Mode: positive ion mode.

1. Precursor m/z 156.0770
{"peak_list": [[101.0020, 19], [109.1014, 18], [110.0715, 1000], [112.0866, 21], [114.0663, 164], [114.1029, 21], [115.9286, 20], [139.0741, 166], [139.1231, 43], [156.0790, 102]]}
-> No annotation. RT 536 s.

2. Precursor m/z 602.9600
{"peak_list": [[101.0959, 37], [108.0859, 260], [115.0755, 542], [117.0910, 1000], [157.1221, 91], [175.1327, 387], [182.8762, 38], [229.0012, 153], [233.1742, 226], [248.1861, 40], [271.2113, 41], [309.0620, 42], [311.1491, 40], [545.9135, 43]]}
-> Fragments with one fitting formula: 117.0910 C6H13O2+, 115.0755 C6H11O2+. RT 602 s.

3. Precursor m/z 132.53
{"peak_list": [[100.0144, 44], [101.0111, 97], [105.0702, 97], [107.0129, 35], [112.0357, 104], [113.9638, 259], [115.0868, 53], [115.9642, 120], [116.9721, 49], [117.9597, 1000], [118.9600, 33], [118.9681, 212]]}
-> No confident match or formula. RT 630 s.

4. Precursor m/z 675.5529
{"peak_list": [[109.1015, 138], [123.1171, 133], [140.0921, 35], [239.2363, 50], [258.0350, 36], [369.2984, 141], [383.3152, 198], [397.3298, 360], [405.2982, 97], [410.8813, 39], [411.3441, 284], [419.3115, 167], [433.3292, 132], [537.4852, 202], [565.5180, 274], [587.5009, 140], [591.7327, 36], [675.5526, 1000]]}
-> Fragments with one fitting formula: 123.1171 C9H15+, 109.1015 C8H13+. RT 633 s.

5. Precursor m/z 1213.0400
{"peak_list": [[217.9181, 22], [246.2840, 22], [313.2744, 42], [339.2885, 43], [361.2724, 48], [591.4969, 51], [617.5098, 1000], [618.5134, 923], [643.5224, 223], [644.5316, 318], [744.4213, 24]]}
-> Tentative composition C74H140NaO10+. What was isolated is the M+1 isotope of that ion. RT 564 s.

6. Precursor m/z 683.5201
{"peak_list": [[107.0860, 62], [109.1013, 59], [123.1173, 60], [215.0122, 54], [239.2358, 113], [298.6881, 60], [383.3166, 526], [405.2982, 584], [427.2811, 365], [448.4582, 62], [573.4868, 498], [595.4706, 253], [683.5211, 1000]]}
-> Fragments with one fitting formula: 123.1173 C9H15+, 109.1013 C8H13+, 107.0860 C8H11+. RT 558 s.

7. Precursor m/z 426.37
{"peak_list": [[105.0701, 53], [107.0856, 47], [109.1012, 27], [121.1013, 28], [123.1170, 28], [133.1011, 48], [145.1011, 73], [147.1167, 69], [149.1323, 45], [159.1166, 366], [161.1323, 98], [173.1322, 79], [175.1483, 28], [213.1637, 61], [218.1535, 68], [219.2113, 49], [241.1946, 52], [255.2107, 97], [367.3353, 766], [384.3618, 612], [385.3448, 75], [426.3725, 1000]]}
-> Fragments with one fitting formula: 173.1322 C13H17+, 161.1323 C12H17+, 159.1166 C12H15+, 147.1167 C11H15+, 145.1011 C11H13+, 133.1011 C10H13+, 107.0856 C8H11+, 105.0701 C8H9+. RT 536 s.

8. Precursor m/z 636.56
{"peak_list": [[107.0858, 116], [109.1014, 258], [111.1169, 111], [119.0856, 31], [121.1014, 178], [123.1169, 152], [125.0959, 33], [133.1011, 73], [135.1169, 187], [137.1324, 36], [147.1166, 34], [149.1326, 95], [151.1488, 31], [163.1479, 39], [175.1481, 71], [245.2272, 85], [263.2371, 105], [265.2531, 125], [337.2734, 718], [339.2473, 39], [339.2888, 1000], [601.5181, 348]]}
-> Fragments with one fitting formula: 149.1326 C11H17+, 135.1169 C10H15+, 133.1011 C10H13+, 123.1169 C9H15+, 121.1014 C9H13+, 111.1169 C8H15+, 109.1014 C8H13+, 107.0858 C8H11+. RT 541 s.

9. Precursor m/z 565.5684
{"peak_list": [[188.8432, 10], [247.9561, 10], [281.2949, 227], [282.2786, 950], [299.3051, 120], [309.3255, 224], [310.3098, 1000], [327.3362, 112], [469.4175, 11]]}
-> No annotation. RT 688 s.

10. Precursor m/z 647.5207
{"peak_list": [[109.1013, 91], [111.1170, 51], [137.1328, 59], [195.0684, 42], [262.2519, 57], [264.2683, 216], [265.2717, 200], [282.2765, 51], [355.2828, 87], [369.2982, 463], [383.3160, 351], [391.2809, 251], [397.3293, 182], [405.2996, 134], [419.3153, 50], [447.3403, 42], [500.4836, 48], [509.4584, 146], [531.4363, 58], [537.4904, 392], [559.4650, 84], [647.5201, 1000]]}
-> Fragments with one fitting formula: 137.1328 C10H17+, 111.1170 C8H15+, 109.1013 C8H13+. RT 589 s.

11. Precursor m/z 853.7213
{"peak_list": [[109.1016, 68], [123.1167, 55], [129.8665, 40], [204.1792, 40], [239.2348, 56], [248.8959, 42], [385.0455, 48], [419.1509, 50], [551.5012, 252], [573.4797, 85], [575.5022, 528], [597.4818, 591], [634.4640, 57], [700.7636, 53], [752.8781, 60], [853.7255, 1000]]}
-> Fragments with one fitting formula: 123.1167 C9H15+, 109.1016 C8H13+. RT 560 s.

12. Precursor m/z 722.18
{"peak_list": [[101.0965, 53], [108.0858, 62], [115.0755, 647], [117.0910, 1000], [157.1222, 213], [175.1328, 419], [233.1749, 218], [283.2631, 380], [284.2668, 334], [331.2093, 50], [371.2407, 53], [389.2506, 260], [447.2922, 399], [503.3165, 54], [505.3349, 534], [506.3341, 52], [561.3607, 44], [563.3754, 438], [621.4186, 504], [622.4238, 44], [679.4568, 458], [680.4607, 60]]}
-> Fragments with one fitting formula: 117.0910 C6H13O2+, 115.0755 C6H11O2+, 101.0965 C6H13O+. RT 544 s.

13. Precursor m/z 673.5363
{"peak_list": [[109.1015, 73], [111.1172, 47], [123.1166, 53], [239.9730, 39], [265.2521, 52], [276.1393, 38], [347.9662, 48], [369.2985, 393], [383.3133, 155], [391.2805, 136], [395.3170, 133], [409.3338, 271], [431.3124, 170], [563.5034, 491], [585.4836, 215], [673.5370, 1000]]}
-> Fragments with one fitting formula: 123.1166 C9H15+, 111.1172 C8H15+, 109.1015 C8H13+. RT 595 s.

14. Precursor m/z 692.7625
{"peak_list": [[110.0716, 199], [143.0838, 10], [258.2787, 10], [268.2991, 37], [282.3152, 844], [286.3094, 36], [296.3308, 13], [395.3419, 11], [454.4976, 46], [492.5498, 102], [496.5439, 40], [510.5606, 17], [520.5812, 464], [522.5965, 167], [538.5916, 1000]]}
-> Reads as inorganic or metal-containing ion. Estimated probability 0.80. RT 553 s.

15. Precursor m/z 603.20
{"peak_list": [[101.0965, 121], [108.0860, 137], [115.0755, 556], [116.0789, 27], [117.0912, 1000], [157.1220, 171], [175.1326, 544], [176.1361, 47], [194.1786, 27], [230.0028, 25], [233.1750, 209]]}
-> Fragments with one fitting formula: 117.0912 C6H13O2+, 115.0755 C6H11O2+, 101.0965 C6H13O+. RT 602 s.

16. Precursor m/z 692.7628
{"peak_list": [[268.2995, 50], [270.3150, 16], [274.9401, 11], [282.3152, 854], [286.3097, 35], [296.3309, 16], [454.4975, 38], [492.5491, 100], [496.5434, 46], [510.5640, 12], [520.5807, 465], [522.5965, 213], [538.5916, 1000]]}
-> Reads as inorganic or metal-containing ion. Estimated probability 0.80. RT 588 s.

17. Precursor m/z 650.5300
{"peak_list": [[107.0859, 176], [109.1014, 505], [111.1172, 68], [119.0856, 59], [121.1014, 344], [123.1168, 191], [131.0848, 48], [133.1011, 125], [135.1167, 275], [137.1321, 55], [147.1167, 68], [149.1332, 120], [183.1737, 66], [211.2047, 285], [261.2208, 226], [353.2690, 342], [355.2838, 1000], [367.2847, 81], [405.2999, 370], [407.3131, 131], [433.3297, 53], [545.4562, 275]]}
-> Fragments with one fitting formula: 149.1332 C11H17+, 135.1167 C10H15+, 133.1011 C10H13+, 123.1168 C9H15+, 121.1014 C9H13+, 111.1172 C8H15+, 109.1014 C8H13+, 107.0859 C8H11+. RT 537 s.

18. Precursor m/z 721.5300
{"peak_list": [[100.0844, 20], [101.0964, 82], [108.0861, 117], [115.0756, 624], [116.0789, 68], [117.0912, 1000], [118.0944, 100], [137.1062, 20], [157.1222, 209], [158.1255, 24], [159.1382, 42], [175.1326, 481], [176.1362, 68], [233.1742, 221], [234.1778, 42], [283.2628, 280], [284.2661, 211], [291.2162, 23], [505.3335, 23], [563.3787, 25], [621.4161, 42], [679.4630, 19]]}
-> Fragments with one fitting formula: 117.0912 C6H13O2+, 115.0756 C6H11O2+, 101.0964 C6H13O+. RT 545 s.

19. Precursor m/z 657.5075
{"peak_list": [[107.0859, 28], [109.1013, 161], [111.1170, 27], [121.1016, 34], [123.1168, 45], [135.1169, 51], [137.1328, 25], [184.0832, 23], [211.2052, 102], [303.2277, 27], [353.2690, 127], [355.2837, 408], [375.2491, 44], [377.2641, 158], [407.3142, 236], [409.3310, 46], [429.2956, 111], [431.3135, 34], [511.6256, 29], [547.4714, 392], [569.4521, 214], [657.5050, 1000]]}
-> Fragments with one fitting formula: 137.1328 C10H17+, 135.1169 C10H15+, 123.1168 C9H15+, 121.1016 C9H13+, 111.1170 C8H15+, 109.1013 C8H13+, 107.0859 C8H11+. RT 553 s.

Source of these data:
Listed for the study as a whole: Homo sapiens, Felis catus
Acquired on: qExactive
Study design: Swab samples from skin, mouth, stool, fermented foods and household surfaces were collected from people who ferment foods at home, to study the chemical ecology of home food fermentation. Samples were analysed by untargeted LC-MS/MS within 48 hours of collection.
Extract: 70% methanol swab extract
Method: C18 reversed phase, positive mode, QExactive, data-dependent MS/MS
Dataset: Fermentation Festival Samples GNPS
Keywords: Fermentation
